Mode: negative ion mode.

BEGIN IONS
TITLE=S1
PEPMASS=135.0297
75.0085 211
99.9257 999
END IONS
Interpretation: Tentative composition C4H7O5-. The spectrum may be mixed. RT 7.0 min. Collision energy 40.

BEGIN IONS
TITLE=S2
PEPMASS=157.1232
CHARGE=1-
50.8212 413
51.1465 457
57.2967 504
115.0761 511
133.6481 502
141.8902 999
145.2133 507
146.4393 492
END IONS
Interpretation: Composition C9H17O2-; not identified further. A better scan would help confirm this. Some main peaks are unassigned, so the spectrum may be mixed. RT 6.7 min. Collision energy 40.

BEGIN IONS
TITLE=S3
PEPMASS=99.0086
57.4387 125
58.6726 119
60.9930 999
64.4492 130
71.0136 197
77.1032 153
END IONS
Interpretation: C4H3O3-; most likely C4H4O3 as [M-H]-. No structure assigned. The spectrum may be mixed. RT 7.0 min. Collision energy 40.
Assigned peaks: 60.9930 CHO3- loss of C3H2; 71.0136 C3H3O2- loss of CO
Candidates for C4H4O3 [M-H]-, with the chance of each: Succinic anhydride, O=C1CCC(=O)O1: 35%; other: 65%

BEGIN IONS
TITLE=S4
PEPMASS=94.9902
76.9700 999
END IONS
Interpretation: Tentative composition CH4O3P-. Some main peaks are unassigned, so the spectrum may be mixed. The spectrum may be mixed. RT 7.1 min. Collision energy 40.

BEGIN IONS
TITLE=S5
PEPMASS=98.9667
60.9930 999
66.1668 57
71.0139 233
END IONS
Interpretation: CH2ClO3-; most likely CH3ClO3 as [M-H]-. No structure assigned. The selected precursor is its M+2 isotope peak. RT 7.0 min. Collision energy 40.

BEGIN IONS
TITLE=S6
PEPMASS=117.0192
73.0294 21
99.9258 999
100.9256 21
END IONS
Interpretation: Composition C4H5O4-; not identified further. The spectrum may be mixed. RT 7.1 min. Collision energy 40.

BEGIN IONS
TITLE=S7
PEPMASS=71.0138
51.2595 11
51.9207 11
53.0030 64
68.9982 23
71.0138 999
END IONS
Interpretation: C3H3O2-; most likely C3H4O2 as [M-H]-. No structure assigned. The spectrum may be mixed. RT 7.1 min. Collision energy 40.
Assigned peaks: 53.0030 C3HO- loss of H2O; 71.0138 C3H3O2- (precursor)
Candidates for C3H4O2 [M-H]-, with the chance of each: Acrylic acid, C=CC(=O)O: 22%; cycloprop-2-ene-1,1-diol, OC1(O)C=C1: 9%; 2-Hydroxyprop-2-enal, C=C(O)C=O: 8%; other: 61%

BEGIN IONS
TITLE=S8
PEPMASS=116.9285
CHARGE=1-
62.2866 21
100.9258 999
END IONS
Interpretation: Reads as inorganic or metal-containing ion. RT 7.0 min. Collision energy 40.

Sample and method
Instrument: Thermo Q Exactive HF-X Orbitrap
This injection: run type: pooled QC; method: data-dependent MS/MS, negative mode; material: Brain; chromatography: HILIC; SeQuant ZIC- pHILIC (150 x 2.1mm,5um)
Data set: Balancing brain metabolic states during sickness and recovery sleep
